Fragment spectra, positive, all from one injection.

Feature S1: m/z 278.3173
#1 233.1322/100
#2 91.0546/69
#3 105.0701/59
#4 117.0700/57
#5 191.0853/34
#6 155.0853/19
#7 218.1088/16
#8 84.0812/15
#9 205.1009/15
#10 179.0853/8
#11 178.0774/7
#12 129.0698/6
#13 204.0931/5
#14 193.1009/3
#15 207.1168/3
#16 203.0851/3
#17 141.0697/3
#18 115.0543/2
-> Formula: undetermined. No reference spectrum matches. Retention time: 8.8 min.

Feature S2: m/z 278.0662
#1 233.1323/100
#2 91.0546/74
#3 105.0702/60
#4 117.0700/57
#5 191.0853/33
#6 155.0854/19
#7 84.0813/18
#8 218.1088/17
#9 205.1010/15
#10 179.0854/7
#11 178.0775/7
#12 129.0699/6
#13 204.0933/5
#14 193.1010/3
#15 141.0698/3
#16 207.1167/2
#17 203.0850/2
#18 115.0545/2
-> Formula: undetermined. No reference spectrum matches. Retention time: 8.9 min.

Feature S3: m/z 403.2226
#1 284.0916/100
#2 302.1023/77 C16H16NO5+
#3 330.1340/24 C18H20NO5+ loss of C4H11N
#4 312.1226/9
#5 284.2668/8
#6 302.0679/4
#7 129.0184/4
#8 185.0810/3
#9 197.2185/3
#10 123.1383/2
#11 132.0602/2
#12 132.9976/2
-> Tentative composition C22H31N2O5+. (p = 0.59). Retention time: 8.9 min.

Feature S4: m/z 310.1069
#1 310.1073/100 precursor
#2 238.0862/39 C15H12NO2+ loss of C3H4O2
#3 282.0760/33 C16H12NO4+ loss of C2H4
#4 210.0552/3 C13H8NO2+
#5 210.0913/2 C14H12NO+
#6 101.0600/2 C5H9O2+
#7 282.0443/1
#8 182.0605/1
#9 247.2043/1
#10 208.0772/1
#11 156.8965/1
#12 247.1676/1
#13 130.0224/1
#14 227.0116/1
-> Tentative composition C18H16NO4+. (p = 0.58). Retention time: 9.0 min.

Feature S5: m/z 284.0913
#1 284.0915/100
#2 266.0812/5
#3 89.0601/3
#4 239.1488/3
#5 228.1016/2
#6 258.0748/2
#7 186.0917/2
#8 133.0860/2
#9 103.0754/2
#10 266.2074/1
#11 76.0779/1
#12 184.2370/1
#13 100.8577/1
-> Tentative composition C16H14NO4+. Another ion of the same compound would help confirm this. Retention time: 9.0 min.

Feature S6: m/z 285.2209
#1 285.2211/100 precursor
#2 156.0115/19
#3 229.1582/9 C16H21O+ loss of C4H8
#4 267.2149/9
#5 240.2325/8
#6 257.2267/8 C19H29+ loss of CO
#7 95.0863/7 C7H11+
#8 108.0448/6
#9 109.1015/5 C8H13+
#10 243.1748/5 C17H23O+ loss of C3H6
#11 225.1639/5 C17H21+ loss of C3H8O
#12 81.0705/4 C6H9+
#13 121.1015/4 C9H13+
#14 169.1012/4 C13H13+
#15 183.1171/4 C14H15+
#16 173.1324/4 C13H17+
#17 92.0499/4
#18 159.1172/4 C12H15+
-> The ion is C20H29O+. (p = 0.98). Retention time: 9.0 min.

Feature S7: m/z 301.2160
#1 301.2159/100 precursor
#2 240.2321/65
#3 283.2060/37 C20H27O+ loss of H2O
#4 109.1011/12 C8H13+
#5 273.2210/10 C19H29O+ loss of CO
#6 185.1325/8 C14H17+
#7 255.2098/7
#8 95.0860/7 C7H11+
#9 187.1112/7 C13H15O+
#10 241.1578/7
#11 157.1008/7 C12H13+
#12 145.1009/7 C11H13+
#13 199.1478/6 C15H19+
#14 113.0600/6 C6H9O2+
#15 213.1648/6 C16H21+ loss of C4H8O2
#16 241.1951/6 C18H25+ loss of C2H4O2
#17 243.1742/5 C17H23O+ loss of C3H6O
#18 215.1432/5 C15H19O+ loss of C5H10O
-> The ion is C20H29O2+. (p = 1.00). Retention time: 9.0 min.

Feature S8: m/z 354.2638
#1 319.2268/100 C20H31O3+ loss of H2O + NH3
#2 233.1537/68
#3 301.2163/21 C20H29O2+ loss of 2 H2O + NH3
#4 215.1433/12
#5 291.2307/10
#6 273.2212/8 C19H29O+ loss of CH7NO3
#7 121.0649/7 C8H9O+
#8 283.2054/6 C20H27O+ loss of H9NO3
#9 80.9484/5
#10 173.1328/4 C13H17+
#11 259.2056/4 C18H27O+ loss of C2H9NO3
#12 187.1487/3
#13 231.1749/3
#14 261.1853/3
#15 310.7411/3
#16 273.1850/3
#17 259.1693/3
#18 291.1987/3
-> Likely formula C20H32O4 ([M+NH4]+, ion C20H36NO4+). (p = 0.78). Retention time: 9.1 min.

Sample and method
Acquired on: Q Exactive
Preparation in this study: PPL solid-phase extracts of seawater, native spray infusion with iron addition, Q Exactive mass spectrometer.
Study design: Functional metabolomics of solid-phase extracted (PPL) dissolved organic matter from California Current Ecosystem seawater. Native spray mass spectrometry with iron addition is used to detect metal-binding compounds such as siderophores.
Method: native spray with iron addition, Q Exactive
Run type: pooled QC
Data set: CCE 2017 Functional Metabolomics (Native Spray - Iron Addition)
Repository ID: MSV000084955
